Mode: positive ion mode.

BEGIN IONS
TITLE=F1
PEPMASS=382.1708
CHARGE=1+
220.1178 100 C9H18NO5+ loss of C6H10O5
90.0549 68 C3H8NO2+
202.1073 24 C9H16NO4+ loss of C6H12O6
70.0651 17 C4H8N+
120.0807 15 C8H10N+
184.0966 13 C9H14NO3+ loss of C6H14O7
110.0712 9
124.0757 9 C7H10NO+
72.0443 9 C3H6NO+
116.0340 8 C4H6NO3+
84.0807 8 C5H10N+
136.0757 8 C8H10NO+
98.0235 8 C4H4NO2+
86.0963 6 C5H12N+
206.0446 6 C10H8NO4+ loss of C5H20O6
85.0284 5 C4H5O2+
142.0859 5 C7H12NO2+
85.0647 4 C5H9O+
69.0698 4 C5H9+
103.0751 4
129.1023 4
178.0497 4
95.0490 3
70.0287 3
72.0807 3
84.0444 3
73.0283 3
57.0701 2
END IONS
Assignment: Tentatively CC(C)(COC1OC(CO)C(O)C(O)C1O)C(O)C(=O)NCCC(=O)O or a related isomer (C15H27NO10, [M+H]+). RT = 3.0 min.
Chance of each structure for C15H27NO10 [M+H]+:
- CC(C)(COC1OC(CO)C(O)C(O)C1O)C(O)C(=O)NCCC(=O)O (0.10)
- not listed (0.90)

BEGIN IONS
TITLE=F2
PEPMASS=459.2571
72.0807 100 C4H10N+
70.0651 37 C4H8N+
84.0443 36 C4H6NO+
101.0709 28 C4H9N2O+
342.1766 25 C14H24N5O5+ loss of C5H11NO2
459.2552 18 C19H35N6O7+ (precursor)
75.0552 18 C2H7N2O+
86.0964 18 C5H12N+
157.0973 18 C7H13N2O2+
115.0503 18 C4H7N2O2+
110.0713 17 C5H8N3+
183.1127 16 C9H15N2O2+
186.0872 16 C7H12N3O3+
84.0808 13 C5H10N+
229.1181 12 C10H17N2O4+
87.0553 11 C3H7N2O+
129.1021 11 C6H13N2O+
243.1091 9 C9H15N4O4+
83.0603 9 C4H7N2+
55.0545 9 C4H7+
228.1341 8 C10H18N3O3+
231.1451 8 C9H19N4O3+
217.1176 8 C9H17N2O4+
118.0863 8 C5H12NO2+
132.0766 7 C4H10N3O2+
129.0657 7 C5H9N2O2+
214.1187 6 C9H16N3O3+
303.1652 6 C12H23N4O5+ loss of C7H12N2O2
END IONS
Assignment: C19H35N6O7+; most likely C19H34N6O7 as [M+H]+. No structure assigned. RT = 3.0 min.
Chance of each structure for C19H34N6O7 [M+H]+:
- CC(C)C(N)C(=O)NCC(=O)NCC(=O)NC(CCC(N)=O)C(=O)NC(C(=O)O)C(C)C (in silico) (0.20)
- not listed (0.80)

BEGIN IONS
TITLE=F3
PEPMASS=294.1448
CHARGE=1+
120.0808 100 C8H10N+ loss of C6H10N2O4
84.0443 70 C4H6NO+
83.0603 56 C4H7N2+
276.1338 49 C14H18N3O3+ loss of H2O
166.0862 30 C9H12NO2+ loss of C5H8N2O2
277.1180 25 C14H17N2O4+ loss of NH3
231.1127 19 C13H15N2O2+ loss of CH5NO2
136.0759 18 C8H10NO+ loss of C6H10N2O3
70.0651 9 C4H8N+
101.0709 9 C4H9N2O+ loss of C10H11NO3
137.0789 8
86.0965 7 C5H12N+
56.0498 7 C3H6N+
191.1181 7 C11H15N2O+ loss of C3H5NO3
182.0808 6 C9H12NO3+ loss of C5H8N2O
248.1111 5
247.1080 5 C13H15N2O3+ loss of CH5NO
165.0549 5 C9H9O3+ loss of C5H11N3O
186.0916 5 C12H12NO+ loss of C2H8N2O3
84.0811 5 C5H10N+
230.1292 4 C13H16N3O+ loss of CH2O2 + H2O
119.0495 4 C8H7O+ loss of C6H13N3O3
166.0583 3
123.0444 3
72.0811 3
183.0851 3
294.1470 3 C14H20N3O4+ (precursor)
91.0545 2
END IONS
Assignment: Tentatively Gln-Phe, NC(=O)CCC(N)C(=O)NC(Cc1ccccc1)C(=O)O or a related isomer (C14H19N3O4, [M+H]+). RT = 3.0 min.
Chance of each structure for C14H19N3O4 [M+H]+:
- Gln-Phe, NC(=O)CCC(N)C(=O)NC(Cc1ccccc1)C(=O)O (0.68)
- not listed (0.32)

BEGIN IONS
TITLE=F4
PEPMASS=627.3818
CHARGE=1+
627.3815 100 C28H51N8O8+ (precursor)
70.0651 70 C4H8N+
86.0964 46 C5H12N+
72.0807 43 C4H10N+
244.1651 36 C11H22N3O3+
84.0807 30 C5H10N+
185.1647 22 C10H21N2O+
129.1020 17 C6H13N2O+
147.1127 16 C6H15N2O2+
130.0862 10 C6H12NO2+
213.1599 10 C11H21N2O2+
226.1552 9 C11H20N3O2+
87.0551 5 C3H7N2O+
55.0543 5 C4H7+
127.0501 4 C5H7N2O2+
384.2242 4 C17H30N5O5+
110.0713 4 C5H8N3+
398.2031 4 C17H28N5O6+
116.0706 3 C5H10NO2+
101.1072 3 C5H13N2+
270.1813 3 C13H24N3O3+
415.2297 3
296.1598 2
70.0287 2
265.1538 2
171.1133 2
341.1804 2
141.1017 2
END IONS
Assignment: C28H51N8O8+; most likely C28H50N8O8 as [M+H]+. No structure assigned. RT = 3.0 min

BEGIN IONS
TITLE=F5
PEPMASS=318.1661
86.0963 100 C5H12N+
159.0763 43 C6H11N2O3+ loss of C7H13NO3
102.0549 39 C4H8NO2+
187.0711 38 C7H11N2O4+ loss of C6H13NO2
84.0443 37 C4H6NO+
141.0657 34 C6H9N2O2+ loss of C7H15NO4
201.1231 26 C9H17N2O3+ loss of C4H7NO3
132.1019 24 C6H14NO2+ loss of C7H10N2O4
72.0807 17 C4H10N+
124.0394 14 C6H6NO2+ loss of C7H18N2O4
96.0442 10 C5H6NO+
70.0651 9 C4H8N+
229.1180 7 C10H17N2O4+ loss of C3H7NO2
143.1178 5 C7H15N2O+ loss of C6H9NO5
243.1334 5 C11H19N2O4+ loss of C2H5NO2
120.0806 4 C8H10N+ loss of C5H14N2O6
189.1233 4
74.0235 4
113.0709 4
56.0497 4
110.0711 3
85.0283 3
197.1284 3
84.0807 3
88.0393 3
116.0704 3
83.0602 3
87.0997 3
END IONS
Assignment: Tentatively Gly-Glu-Leu, CC(C)CC(NC(=O)C(CCC(=O)O)NC(=O)CN)C(=O)O or a related isomer (C13H23N3O6, [M+H]+). RT = 3.0 min.
Chance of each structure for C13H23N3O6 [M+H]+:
- Gly-Glu-Leu, CC(C)CC(NC(=O)C(CCC(=O)O)NC(=O)CN)C(=O)O (0.33)
- Gly-Glu-Ile, CCC(C)C(NC(=O)C(CCC(=O)O)NC(=O)CN)C(=O)O (0.09)
- not listed (0.58)

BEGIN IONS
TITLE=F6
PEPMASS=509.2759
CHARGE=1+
509.2757 100 C28H37N4O5+ (precursor)
112.1120 61 C7H14N+
129.1385 39 C7H17N2+
84.0807 28 C5H10N+
364.1172 22 C21H18NO5+ loss of C7H19N3
307.0591 12 C18H11O5+
70.0651 10 C4H8N+
265.0490 10 C16H9O4+
145.0282 7 C9H5O2+
435.1909 7 C25H27N2O5+ loss of C3H10N2
72.0806 6 C4H10N+
146.0362 6
110.0711 5 C5H8N3+
58.0654 4 C3H8N+
267.0642 4 C16H11O4+
155.1175 4 C8H15N2O+
86.0962 4 C5H12N+
117.0332 4 C8H5O+
110.0963 3 C7H12N+
120.0807 3 C8H10N+
133.0282 3 C8H5O2+
84.0442 3 C4H6NO+
366.1310 3
492.2476 3 C28H34N3O5+ loss of NH3
239.0694 2 C15H11O3+
281.0793 2
102.0549 2
126.0548 2
END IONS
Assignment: Ion formula probably C28H37N4O5+. RT = 3.0 min

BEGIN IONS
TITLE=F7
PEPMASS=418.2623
70.0651 100 C4H8N+
418.2574 39 C21H40NO5S+ (precursor)
86.0963 36 C5H12N+
84.0807 23 C5H10N+
84.0443 13 C4H6NO+
112.0868 11
130.0862 8 C6H12NO2+
254.1609 8
147.1128 7
115.0865 6
175.1186 6
195.1126 6
129.1021 6
60.0558 5
87.0996 4
240.1395 4
183.1487 4
101.0710 4
157.1079 4
368.2394 4
71.0684 4
237.1338 3
72.0807 3
98.0600 3
60.0446 3
116.0708 3
162.1132 2
140.0816 2
END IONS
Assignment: Ion formula probably C21H40NO5S+. This spectrum alone may not be enough to confirm it. RT = 3.0 min

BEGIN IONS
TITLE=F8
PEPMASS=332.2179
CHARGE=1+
86.0963 100 C5H12N+
72.0807 43 C4H10N+
185.1647 30 C10H21N2O+ loss of C5H9NO4
213.1594 21 C11H21N2O2+ loss of C4H9NO3
69.0699 6 C5H9+
55.0544 4
314.2073 3
219.1335 3
120.0656 3
88.0391 3
70.0651 3
84.0442 3
132.1018 2
84.0807 2
199.1807 2
201.1236 2
102.0553 2
130.0498 1
227.1751 1
56.0497 1
118.0862 1
74.0599 1
203.1388 1
155.0817 1
186.1239 1
END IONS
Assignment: C15H30N3O5+; most likely C15H29N3O5 as [M+H]+. No structure assigned. Class: Polypeptides. RT = 3.1 min.
Chance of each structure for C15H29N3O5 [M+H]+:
- Ile-Ile-Ser, CCC(C)C(N)C(=O)NC(C(=O)NC(CO)C(=O)O)C(C)CC (0.09)
- Ile-Leu-Ser, CCC(C)C(N)C(=O)NC(CC(C)C)C(=O)NC(CO)C(=O)O (0.08)
- Leu-Ile-Ser, CCC(C)C(NC(=O)C(N)CC(C)C)C(=O)NC(CO)C(=O)O (0.07)
- Leu-Leu-Ser, CC(C)CC(N)C(=O)NC(CC(C)C)C(=O)NC(CO)C(=O)O (0.05)
- not listed (0.71)

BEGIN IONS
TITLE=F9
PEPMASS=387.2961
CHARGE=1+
84.0807 100 C5H10N+
70.0651 87 C4H8N+
387.2965 55 C19H39N4O4+ (precursor)
215.1387 42 C10H19N2O3+ loss of C9H20N2O
183.1490 10 C10H19N2O+
86.0963 10 C5H12N+
72.0807 8 C4H10N+
129.1385 6 C7H17N2+
274.2122 5 C13H28N3O3+ loss of C6H11NO
228.2065 5 C12H26N3O+ loss of C7H13NO3
138.1277 4 C9H16N+
224.1025 4
252.0974 3
127.0863 3
187.1078 3
56.0497 3
110.0712 3
256.2017 3
169.1333 3
74.0599 2
85.0646 2
100.0754 2
127.0500 2
129.1021 2
270.1087 2
323.1714 2
116.0706 2
145.0606 2
END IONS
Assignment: C19H39N4O4+; most likely C19H38N4O4 as [M+H]+. No structure assigned. RT = 3.1 min.
Chance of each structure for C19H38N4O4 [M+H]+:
- CCC(C)C(NC(=O)C(NC(=O)C(N)CCCCN(C)C)C(C)C)C(=O)O (in silico) (0.05)
- CC(C)CC(NC(=O)C(NC(=O)C(N)CCCCN(C)C)C(C)C)C(=O)O (in silico) (0.05)
- not listed (0.90)

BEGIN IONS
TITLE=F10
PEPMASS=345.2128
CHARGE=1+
72.0807 100 C4H10N+
86.0963 46 C5H12N+
118.0861 46 C5H12NO2+
182.1286 42 C9H16N3O+ loss of C6H13NO4
183.1127 39 C9H15N2O2+ loss of C6H14N2O3
83.0602 36 C4H7N2+
84.0443 30 C4H6NO+
327.2021 27 C15H27N4O4+ loss of H2O
70.0651 19 C4H8N+
138.0913 17 C8H12NO+
200.1391 15 C9H18N3O2+ loss of C6H11NO3
210.1233 13 C10H16N3O2+ loss of C5H13NO3
228.1339 11 C10H18N3O3+ loss of C5H11NO2
116.0705 9 C5H10NO2+
101.0709 8 C4H9N2O+
155.1176 8 C8H15N2O+ loss of C7H14N2O4
55.0544 7 C4H7+
211.1075 6 C10H15N2O3+ loss of C5H14N2O2
203.1390 6 C9H19N2O3+ loss of C6H10N2O2
129.0659 5 C5H9N2O2+
129.1021 5 C6H13N2O+
84.0805 4 C5H10N+
345.2173 4
110.0713 4 C5H8N3+
177.0542 4
120.0807 4
87.0995 3
328.1870 3
END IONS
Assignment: Tentatively Gln-Val-Val, CC(C)C(NC(=O)C(NC(=O)C(N)CCC(N)=O)C(C)C)C(=O)O or a related isomer (C15H28N4O5, [M+H]+). RT = 3.1 min.
Chance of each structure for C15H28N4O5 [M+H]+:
- Gln-Val-Val, CC(C)C(NC(=O)C(NC(=O)C(N)CCC(N)=O)C(C)C)C(=O)O (0.39)
- not listed (0.61)

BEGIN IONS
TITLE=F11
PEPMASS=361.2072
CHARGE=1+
74.0599 100 C3H8NO+
230.1132 61 C9H16N3O4+ loss of C6H13NO2
119.0814 52 C4H11N2O2+
86.0963 40 C5H12N+
84.0443 32 C4H6NO+
56.0497 16 C3H6N+
70.0651 13 C4H8N+
195.0764 13 C9H11N2O3+ loss of C6H18N2O3
83.0603 13 C4H7N2+
72.0808 11 C4H10N+
84.0807 11 C5H10N+
361.2085 10 C15H29N4O6+ (precursor)
101.0709 9 C4H9N2O+
132.1019 8 C6H14NO2+
283.1280 8 C13H19N2O5+ loss of C2H10N2O
242.1494 7 C11H20N3O3+ loss of C4H9NO3
140.0703 7 C7H10NO2+
197.1284 6 C10H17N2O2+ loss of C5H12N2O4
212.1028 6 C9H14N3O3+ loss of C6H15NO3
110.0716 5 C5H8N3+
243.1323 5
178.0496 5 C9H8NO3+ loss of C6H21N3O3
343.1967 5 C15H27N4O5+ loss of H2O
129.0653 5 C5H9N2O2+
69.0335 4 C4H5O+
129.1021 4 C6H13N2O+
344.1805 4
202.1186 4
END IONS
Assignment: Tentatively Thr-Gln-Ile, CCC(C)C(NC(=O)C(CCC(N)=O)NC(=O)C(N)C(C)O)C(=O)O or a related isomer (C15H28N4O6, [M+H]+). RT = 3.1 min.
Chance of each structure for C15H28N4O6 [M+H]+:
- Thr-Gln-Leu, CC(C)CC(NC(=O)C(CCC(N)=O)NC(=O)C(N)C(C)O)C(=O)O (0.17)
- Thr-Gln-Ile, CCC(C)C(NC(=O)C(CCC(N)=O)NC(=O)C(N)C(C)O)C(=O)O (0.09)
- not listed (0.74)

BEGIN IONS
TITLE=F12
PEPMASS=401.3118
84.0807 100 C5H10N+
401.3122 31 C20H41N4O4+ (precursor)
70.0651 14 C4H8N+
72.0807 11 C4H10N+
86.0963 11 C5H12N+
183.1491 9 C10H19N2O+
85.0646 6 C5H9O+
342.2374 6 C17H32N3O4+ loss of C3H9N
110.0712 5 C5H8N3+
211.1439 5 C11H19N2O2+ loss of C9H22N2O2
60.0809 5 C3H10N+
129.1020 3
102.0912 3
56.0497 3
67.0543 2
130.0863 2
187.1074 2
84.0444 2
147.1127 1
217.1185 1
88.0393 1
55.0545 1
END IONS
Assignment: Ion formula probably C20H41N4O4+. RT = 3.1 min

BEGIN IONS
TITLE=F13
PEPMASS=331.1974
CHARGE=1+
72.0807 100 C4H10N+
186.1235 75 C8H16N3O2+ loss of C6H11NO3
86.0963 70 C5H12N+
214.1185 34 C9H16N3O3+ loss of C5H11NO2
70.0651 33 C4H8N+
127.0864 23 C6H11N2O+
141.1022 22 C7H13N2O+ loss of C7H14N2O4
169.0971 15 C8H13N2O2+ loss of C6H14N2O3
87.0552 12 C3H7N2O+
84.0443 12 C4H6NO+
132.1020 11 C6H14NO2+ loss of C8H13N3O3
83.0602 11 C4H7N2+
55.0544 10 C4H7+
84.0805 9 C5H10N+
217.1175 9 C9H17N2O4+ loss of C5H10N2O
313.1873 8 C14H25N4O4+ loss of H2O
154.0974 8 C7H12N3O+ loss of C7H15NO4
98.0236 7 C4H4NO2+
116.0708 7 C5H10NO2+
152.0707 7 C8H10NO2+ loss of C6H17N3O3
157.1333 7 C8H17N2O+ loss of C6H10N2O4
155.0813 7 C7H11N2O2+ loss of C7H16N2O3
118.0861 6 C5H12NO2+
147.0764 6 C5H11N2O3+ loss of C9H16N2O2
82.0651 6 C5H8N+
124.0756 5 C7H10NO+
242.1498 5 C11H20N3O3+ loss of C3H7NO2
200.1028 5 C8H14N3O3+ loss of C6H13NO2
END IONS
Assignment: Tentatively Asn-Val-Val, CC(C)C(NC(=O)C(NC(=O)C(N)CC(N)=O)C(C)C)C(=O)O or a related isomer (C14H26N4O5, [M+H]+). RT = 3.1 min.
Chance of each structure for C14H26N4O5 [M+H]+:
- Asn-Val-Val, CC(C)C(NC(=O)C(NC(=O)C(N)CC(N)=O)C(C)C)C(=O)O (0.37)
- not listed (0.63)

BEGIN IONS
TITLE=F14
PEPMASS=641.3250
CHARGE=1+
70.0651 100 C4H8N+
641.3228 22 C27H45N8O10+ (precursor)
422.2026 17
169.0970 17 C8H13N2O2+
439.2289 15
141.1021 14 C7H13N2O+
155.0814 11 C7H11N2O2+
203.1024 9 C8H15N2O4+
127.0866 9 C6H11N2O+
283.1396 7
70.0287 7 C3H4NO+
110.0713 7 C5H8N3+
186.1234 5 C8H16N3O2+
485.2337 5 C20H33N6O8+ loss of C7H12N2O2
72.0807 5 C4H10N+
394.2083 5
226.1186 4
317.1450 4
115.0865 3
283.0919 3
209.0917 3
84.0808 2
340.1600 2
411.2336 2
254.1495 2
241.0816 2
297.1920 2
198.1234 2
END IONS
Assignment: Ion formula probably C27H45N8O10+. This ion alone may not settle the call. RT = 3.1 min

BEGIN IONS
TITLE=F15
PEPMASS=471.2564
72.0807 100 C4H10N+
70.0651 96 C4H8N+
356.1920 88 C15H26N5O5+ loss of C5H9NO2
116.0705 70 C5H10NO2+
328.1973 53 C14H26N5O4+ loss of C6H9NO3
257.1237 51 C10H17N4O4+
186.0870 41 C7H12N3O3+
129.0658 39 C5H9N2O2+
84.0806 34 C5H10N+
110.0713 31 C5H8N3+
157.0968 27 C7H13N2O2+
183.1126 25 C9H15N2O2+
155.0813 23 C7H11N2O2+
101.0708 23 C4H9N2O+
129.1021 20 C6H13N2O+
86.0963 20 C5H12N+
229.1293 18 C9H17N4O3+
244.1290 17 C10H18N3O4+
127.0864 17 C6H11N2O+
155.1178 15 C8H15N2O+
187.1077 14 C8H15N2O3+
141.0658 14 C6H9N2O2+
285.1548 11 C12H21N4O4+ loss of C8H14N2O3
471.2531 9 C20H35N6O7+ (precursor)
228.1343 9 C10H18N3O3+
212.1023 9 C9H14N3O3+
311.1711 8 C14H23N4O4+ loss of C6H12N2O3
84.0443 8 C4H6NO+
END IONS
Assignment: C20H35N6O7+; most likely C20H34N6O7 as [M+H]+. No structure assigned. RT = 3.1 min

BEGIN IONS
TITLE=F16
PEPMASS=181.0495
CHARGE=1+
181.0493 100 C9H9O4+ (precursor)
171.0650 22
65.0387 20 C5H5+ loss of C4H4O4
85.0283 12 C4H5O2+ loss of C5H4O2
82.0412 10
110.0362 9 C6H6O2+•
67.0542 9 C5H7+ loss of C4H2O4
138.0309 7 C7H6O3+•
108.0205 6 C6H4O2+•
111.0440 6 C6H7O2+ loss of C3H2O2
125.0596 5 C7H9O2+ loss of C2O2
97.0648 5 C6H9O+ loss of C3O3
95.0490 5 C6H7O+ loss of C3H2O3
153.0545 3 C8H9O3+ loss of CO
93.0333 3 C6H5O+ loss of C3H4O3
123.0077 3
142.0259 2
79.0541 2 C6H7+ loss of C3H2O4
81.0335 2 C5H5O+ loss of C4H4O3
55.0181 2 C3H3O+ loss of C6H6O3
116.9717 2
70.0652 1
137.0232 1 C7H5O3+ loss of C2H4O
53.0389 1 C4H5+ loss of C5H4O4
121.0650 1
111.9683 1
84.0442 1
129.9787 1
END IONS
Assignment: [M+H-H2O]+ of C9H10O5, probably Syringic acid, COc1cc(C(=O)O)cc(OC)c1O. RT = 3.1 min.
Chance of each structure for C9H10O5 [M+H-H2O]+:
- Syringic acid, COc1cc(C(=O)O)cc(OC)c1O (0.73)
- 3-Hydroxy-4,5-dimethoxybenzoic acid, COc1cc(C(=O)O)cc(O)c1OC (0.05)
- not listed (0.22)

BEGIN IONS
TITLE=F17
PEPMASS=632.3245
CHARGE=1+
70.0651 100 C4H8N+
86.0963 77 C5H12N+
217.1180 43 C9H17N2O4+
183.1127 38 C9H15N2O2+
84.0443 34 C4H6NO+
182.1286 32 C9H16N3O+
72.0807 29 C4H10N+
101.0708 20 C4H9N2O+
200.1391 20 C9H18N3O2+
83.0602 20 C4H7N2+
138.0912 19 C8H12NO+
398.2025 17
416.2133 15
74.0599 14 C3H8NO+
116.0707 13 C5H10NO2+
228.1346 13 C10H18N3O3+
175.1187 12 C6H15N4O2+
155.1178 10 C8H15N2O+
84.0808 9 C5H10N+
199.1798 8 C11H23N2O+
129.0659 7 C5H9N2O2+
110.0713 7 C5H8N3+
56.0496 7 C3H6N+
102.0551 7 C4H8NO2+
381.1725 6 C12H25N6O8+
211.1078 6 C10H15N2O3+
60.0446 6 C2H6NO+
87.0997 6
END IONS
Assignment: C26H46N7O11+; most likely C26H45N7O11 as [M+H]+. No structure assigned. RT = 3.1 min.
Chance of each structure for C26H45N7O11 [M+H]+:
- CC(C)C(NC(=O)C(N)CCC(N)=O)C(=O)NC(CO)C(=O)NC(C(=O)N1CCCC1C(=O)NC(C(=O)O)C(C)O)C(C)O (in silico) (0.15)
- not listed (0.85)

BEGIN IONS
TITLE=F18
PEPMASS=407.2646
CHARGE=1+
120.0807 100 C8H10N+
407.2644 56 C21H35N4O4+ (precursor)
86.0963 49 C5H12N+
84.0807 45 C5H10N+
147.1127 41 C6H15N2O2+
130.0862 28 C6H12NO2+
129.1021 21 C6H13N2O+
233.1642 16 C14H21N2O+ loss of C7H14N2O3
70.0651 10 C4H8N+
260.1963 7 C12H26N3O3+ loss of C9H9NO
261.1597 5 C15H21N2O2+ loss of C6H14N2O2
278.1125 5 C13H16N3O4+ loss of C8H19N
110.0712 4 C5H8N3+
72.0807 3
103.0542 3
136.0758 3
85.0283 2
56.0497 2
96.0441 2
116.0703 2
84.0443 2
104.0529 1
101.1072 1
350.6772 1
141.0660 1
END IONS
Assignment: Tentatively phenylalanylleucyllysine, CC(C)CC(NC(=O)C(N)Cc1ccccc1)C(=O)NC(CCCCN)C(=O)O or a related isomer (C21H34N4O4, [M+H]+). RT = 3.2 min.
Chance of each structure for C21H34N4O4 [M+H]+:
- phenylalanylleucyllysine, CC(C)CC(NC(=O)C(N)Cc1ccccc1)C(=O)NC(CCCCN)C(=O)O (0.67)
- FIK, CCC(C)C(NC(=O)C(N)Cc1ccccc1)C(=O)NC(CCCCN)C(=O)O (0.04)
- not listed (0.29)

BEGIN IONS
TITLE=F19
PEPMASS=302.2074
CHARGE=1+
86.0964 100 C5H12N+
72.0807 86 C4H10N+
185.1648 49 C10H21N2O+ loss of C4H7NO3
213.1597 37 C11H21N2O2+ loss of C3H7NO2
203.1390 13 C9H19N2O3+ loss of C5H9NO
55.0545 7 C4H7+
84.0444 6 C4H6NO+
70.0651 4 C4H8N+
150.0581 4
167.0814 3
261.0900 3
213.0871 3
56.0497 3
302.2072 2 C14H28N3O4+ (precursor)
84.0806 2
133.0318 2
215.0855 1
104.0528 1
61.0107 1
199.1801 1
71.0684 1
114.0664 1
189.1236 1
END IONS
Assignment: Tentatively Ile-Val-Ala, CCC(C)C(N)C(=O)NC(C(=O)NC(C)C(=O)O)C(C)C or a related isomer (C14H27N3O4, [M+H]+). RT = 3.2 min.
Chance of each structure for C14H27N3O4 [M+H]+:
- Ile-Val-Ala, CCC(C)C(N)C(=O)NC(C(=O)NC(C)C(=O)O)C(C)C (0.24)
- Val-Ile-Ala, CCC(C)C(NC(=O)C(N)C(C)C)C(=O)NC(C)C(=O)O (0.04)
- Leu-Val-Ala, CC(C)CC(N)C(=O)NC(C(=O)NC(C)C(=O)O)C(C)C (0.03)
- not listed (0.69)

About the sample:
Sample origin: Mus musculus
Instrument: Q Exactive
Extract: 70% methanol
Material: cecum
Project: BAAT knockout mouse metabolome
Accession: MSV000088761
